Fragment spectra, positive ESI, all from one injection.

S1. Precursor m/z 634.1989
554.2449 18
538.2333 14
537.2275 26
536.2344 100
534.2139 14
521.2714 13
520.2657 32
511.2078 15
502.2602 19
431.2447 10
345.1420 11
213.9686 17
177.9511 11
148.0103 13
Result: Precursor loses SO3 to 554.2449. Formula: undetermined. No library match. tR 320 s.

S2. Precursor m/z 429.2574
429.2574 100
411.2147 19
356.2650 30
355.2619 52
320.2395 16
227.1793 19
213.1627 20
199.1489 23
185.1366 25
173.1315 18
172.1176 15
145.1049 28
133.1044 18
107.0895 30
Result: Precursor loses C2H2O3 to 355.2619. Formula: undetermined. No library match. tR 322 s.

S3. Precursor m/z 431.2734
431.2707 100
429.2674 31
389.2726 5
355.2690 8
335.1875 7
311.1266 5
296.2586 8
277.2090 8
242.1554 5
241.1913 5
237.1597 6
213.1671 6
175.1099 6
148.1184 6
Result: Formula: undetermined. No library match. tR 324 s.

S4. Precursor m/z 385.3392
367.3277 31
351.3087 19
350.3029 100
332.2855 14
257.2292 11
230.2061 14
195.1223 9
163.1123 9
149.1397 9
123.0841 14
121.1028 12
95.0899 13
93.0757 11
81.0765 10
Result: Ion formula probably C22H45N2O3+. A better scan would help confirm this. tR 326 s.

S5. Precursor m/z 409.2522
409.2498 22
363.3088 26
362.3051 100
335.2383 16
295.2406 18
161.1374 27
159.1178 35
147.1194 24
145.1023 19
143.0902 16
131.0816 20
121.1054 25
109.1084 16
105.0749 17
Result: Small ions: 159.1178 C12H15+, 145.1023 C11H13+. Formula: undetermined. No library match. tR 329 s.

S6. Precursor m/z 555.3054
555.3076 100 precursor
426.2614 12
333.2046 35
274.1102 18
203.1803 20 C15H23+
189.1656 26 C14H21+
183.0653 19 C9H11O4+
164.0410 17 C8H8N2S+•
144.1035 28
130.0895 39
122.0309 15
119.0892 18 C6H15S+
105.0746 14 C5H13S+
85.0332 72
Result: Ion formula probably C26H48N2NaO7S+. This ion alone may not settle the call. tR 332 s.

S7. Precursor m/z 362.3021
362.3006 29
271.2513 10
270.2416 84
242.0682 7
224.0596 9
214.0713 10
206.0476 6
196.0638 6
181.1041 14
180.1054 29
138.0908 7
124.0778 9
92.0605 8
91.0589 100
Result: Ion formula probably C23H40NO2+. Some main peaks are unassigned, so the spectrum may be mixed. tR 339 s.

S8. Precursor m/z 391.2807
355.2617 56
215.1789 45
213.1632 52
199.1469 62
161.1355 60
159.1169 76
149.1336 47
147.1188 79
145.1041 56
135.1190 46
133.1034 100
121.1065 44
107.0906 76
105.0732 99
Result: Composition C24H39O4+; not identified further. A better scan would help confirm this. Some main peaks are unassigned, so the spectrum may be mixed. tR 342 s.

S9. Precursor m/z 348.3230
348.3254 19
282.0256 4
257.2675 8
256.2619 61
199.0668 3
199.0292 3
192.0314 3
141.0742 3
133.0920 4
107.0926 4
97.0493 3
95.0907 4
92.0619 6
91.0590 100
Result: Ion formula probably C23H42NO+. A better scan would help confirm this. Some main peaks are unassigned, so the spectrum may be mixed. tR 345 s.

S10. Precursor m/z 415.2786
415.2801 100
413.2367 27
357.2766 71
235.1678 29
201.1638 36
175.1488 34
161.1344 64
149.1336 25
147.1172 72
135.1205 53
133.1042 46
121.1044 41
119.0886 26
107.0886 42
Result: Tentatively ChenoDeoxyCholic acid, CC(CCC(=O)O)C1CCC2C3C(O)CC4CC(O)CCC4(C)C3CCC12C or a related isomer (C24H40O4, [M+Na]+). tR 349 s.

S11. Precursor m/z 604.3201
604.3223 26 precursor
505.2041 5
414.2647 6
413.2639 18 C24H38NaO4+
337.2574 6 C17H37O6+
313.1413 5 C17H22NaO4+
290.1406 5 C16H20NO4+
230.0419 17 C10H9NNaO4+
215.0495 13
214.0471 100 C10H9NNaO3+
193.1287 5
180.0992 5 C8H15NNaO2+
148.0118 5
146.0657 5
Result: C34H47NNaO7+; most likely C34H47NO7 as [M+Na]+. No structure assigned. This ion alone may not settle the call. tR 355 s.

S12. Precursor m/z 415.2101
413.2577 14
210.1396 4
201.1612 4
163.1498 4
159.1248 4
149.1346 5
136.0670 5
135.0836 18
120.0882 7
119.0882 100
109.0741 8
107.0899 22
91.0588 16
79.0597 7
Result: C24H31O6+; most likely C24H30O6 as [M+H]+. No structure assigned. Some main peaks are unassigned, so the spectrum may be mixed. tR 362 s.

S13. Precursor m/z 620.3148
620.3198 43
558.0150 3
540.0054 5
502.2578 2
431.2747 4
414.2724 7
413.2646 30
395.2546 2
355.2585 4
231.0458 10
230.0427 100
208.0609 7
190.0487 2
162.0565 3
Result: Ranked ion formulas (unconfirmed): C29H51NO11P+ 0.18. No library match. tR 363 s.

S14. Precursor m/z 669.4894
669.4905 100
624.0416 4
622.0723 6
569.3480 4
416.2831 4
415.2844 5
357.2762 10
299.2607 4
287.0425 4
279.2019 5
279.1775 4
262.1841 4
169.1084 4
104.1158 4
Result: Ion formula probably C36H70NaO9+. This ion alone may not settle the call. tR 369 s.

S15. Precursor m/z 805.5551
608.4194 1
434.2951 3
433.2897 12
417.2920 1
416.2829 16
415.2794 76 C24H40NaO4+
414.2681 27
413.2639 100 C24H38NaO4+
375.2876 1
373.2715 1
358.2802 4
357.2766 16
339.2667 1
Result: Tentatively CC(CCC(=O)O)C1CCC2C3C(O)CC4CC(OC(=O)CCC(C)C5CCC6C7C(O)CC8CC(O)CCC8(C)C7CC(O)C56C)CCC4(C)C3CCC12C or a related isomer (C48H78O8, [M+Na]+). This ion alone may not settle the call. tR 376 s.

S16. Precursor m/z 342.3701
342.3712 100 precursor
257.1071 1
222.0433 1
203.2233 4
202.2181 23 C12H28NO+
200.2003 3 C12H26NO+
187.2247 5
186.2227 27 C12H28N+
185.2097 1
184.2077 11 C12H26N+
165.0147 1
161.1367 1
133.1066 1
130.0801 1
Result: Ion formula probably C22H48NO+. A better scan would help confirm this. tR 379 s.

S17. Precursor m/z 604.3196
604.3230 41 precursor
449.2573 2
447.2426 2
431.2747 4
415.2751 2
414.2704 6
413.2652 28 C24H38NaO4+
357.2665 2
356.2633 2
355.2646 2
216.0485 2
215.0515 7
214.0482 100 C10H9NNaO3+
193.0726 3
Result: Ion formula probably C34H47NNaO7+. tR 379 s.
Possible structures for C34H47NO7 [M+Na]+ (probability): CC(CCC(=O)O)C1CCC2C3C(O)CC4CC(OC(=O)CC5C(=O)Nc6ccccc65)CCC4(C)C3CC(O)C12C (in silico), p=0.23; other, p=0.77

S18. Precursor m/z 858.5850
543.3163 12
542.3177 38
521.3497 11 C30H49O7+
520.3363 28 C30H48O7+•
489.3155 19
488.3140 64 C25H47NO6P+
466.3171 9 C26H44NO6+
463.2691 8
395.2710 10
394.2633 24
393.2612 100
393.1980 6
184.0739 18 C5H15NO4P+
104.1108 7
Result: Ion formula probably C46H85NO11P+. A better scan would help confirm this. tR 382 s.

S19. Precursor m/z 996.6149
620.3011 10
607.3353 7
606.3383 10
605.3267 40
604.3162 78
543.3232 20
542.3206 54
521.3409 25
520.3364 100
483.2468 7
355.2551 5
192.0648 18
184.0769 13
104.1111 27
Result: Ion formula probably C48H97NNaO14P2+. This ion alone may not settle the call. Some main peaks are unassigned, so the spectrum may be mixed. tR 382 s.

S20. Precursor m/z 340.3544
340.3555 100 precursor
285.0642 5
242.0668 4
237.0691 5
217.0760 5
201.2055 9
201.0521 5
200.2018 53 C12H26NO+
188.1548 5
187.2203 6
186.2233 52 C12H28N+
171.0346 5
107.0570 4
104.1125 4
Result: Ion formula probably C22H46NO+. tR 390 s.

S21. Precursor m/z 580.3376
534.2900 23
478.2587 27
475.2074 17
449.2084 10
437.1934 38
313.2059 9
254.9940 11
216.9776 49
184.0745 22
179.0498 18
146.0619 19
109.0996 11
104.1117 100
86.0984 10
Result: Ion formula probably C30H50N3O6S+. A better scan would help confirm this. tR 395 s.

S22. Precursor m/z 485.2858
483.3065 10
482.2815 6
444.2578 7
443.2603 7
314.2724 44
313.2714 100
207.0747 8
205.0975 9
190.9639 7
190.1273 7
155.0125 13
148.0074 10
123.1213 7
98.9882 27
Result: Composition C22H46O9P+; not identified further. tR 412 s.

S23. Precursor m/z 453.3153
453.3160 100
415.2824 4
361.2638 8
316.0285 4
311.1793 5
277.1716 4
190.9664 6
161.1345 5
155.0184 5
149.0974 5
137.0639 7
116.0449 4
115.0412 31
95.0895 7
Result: Ion formula probably C24H46NaO6+. A better scan would help confirm this. tR 415 s.

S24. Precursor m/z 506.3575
506.3586 15 precursor
448.8644 6
313.2702 31
240.0982 17 C8H19NO5P+
195.0090 9
187.1181 9
184.0740 100 C5H15NO4P+
176.9926 19
173.1327 7 C13H17+
125.0030 30
109.1060 6
104.1096 42
86.1012 25
83.0914 8
Result: Composition C26H53NO6P+; not identified further. Likely class: Glycerophospholipids. tR 416 s.

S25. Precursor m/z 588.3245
588.3273 17 precursor
586.3506 4
464.2138 4
397.2677 7
301.1476 3
299.1392 40 C20H20NaO+
297.1273 4
275.2007 3
266.0356 3
233.0741 5
215.0517 14
214.0464 100 C10H9NNaO3+
191.1104 4
180.1037 17
Result: C34H47NNaO6+; most likely C34H47NO6 as [M+Na]+. No structure assigned. This ion alone may not settle the call. tR 425 s.

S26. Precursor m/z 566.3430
358.2825 20
357.2788 13 C24H37O2+
261.1794 9
201.1687 10
193.0716 15 C7H13O6+
192.0651 77 C10H10NO3+
175.0567 10
174.0568 42
163.1520 12
149.1343 12
147.0648 17
146.0607 100 C9H8NO+
142.9376 12
121.1043 12
Result: C34H48NO6+; most likely C34H47NO6 as [M+H]+. No structure assigned. A better scan would help confirm this. tR 425 s.
Possible structures for C34H47NO6 [M+H]+ (probability): CC(CCC(=O)O)C1CCC2C3C(O)CC4CC(OC(=O)CC5C(=O)Nc6ccccc65)CCC4(C)C3CCC12C (in silico), p=0.14; CC(CCC(=O)O)C1CCC2C3CC(O)C4CC(OC(=O)CC5C(=O)Nc6ccccc65)CCC4(C)C3CCC12C (in silico), p=0.04; other, p=0.82

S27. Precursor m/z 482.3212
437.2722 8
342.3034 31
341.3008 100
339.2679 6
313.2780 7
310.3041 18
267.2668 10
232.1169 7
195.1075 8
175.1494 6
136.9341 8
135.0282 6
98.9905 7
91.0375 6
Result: Ion formula probably C23H49NO7P+. This ion alone may not settle the call. tR 429 s.

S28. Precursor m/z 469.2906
467.2563 8
448.2937 7
429.2937 11
428.2284 6
373.1225 6
299.2633 6
286.0906 6
281.1524 7 C12H26O5P+
268.2642 6
155.1178 7
155.0112 100 C3H8O5P+
122.1094 6
116.9911 6
98.9873 65
Result: A weak lead: LPG O-16:1, C22H45O8P, [M+H]+. A better scan would help confirm this. tR 429 s.

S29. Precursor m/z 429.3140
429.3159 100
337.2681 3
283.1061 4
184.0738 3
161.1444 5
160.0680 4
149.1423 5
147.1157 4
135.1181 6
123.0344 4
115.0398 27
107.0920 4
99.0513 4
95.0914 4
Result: Small ions: 135.1181 C10H15+, 115.0398 C5H7O3+. Formula: undetermined. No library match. tR 432 s.

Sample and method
Organism: Mus musculus
Mass spectrometer: maXis 4G
Study design: Mice were gavaged with vehicle or bile acids (glycocholic, taurocholic, a mix of novel phenylalanocholic, leucocholic and tyrosocholic acids, and PLT). Feces, blood and gut and liver tissues were sampled to follow bile acid metabolism and distribution.
Sample: treatment: phenylalanocholic, leucocholic and tyrosocholic acid gavage; material: feces; extract: methanol-water (7:3); time: time point 2
Data set: Bile acids gavage experiment
Keywords: bile acids, mice
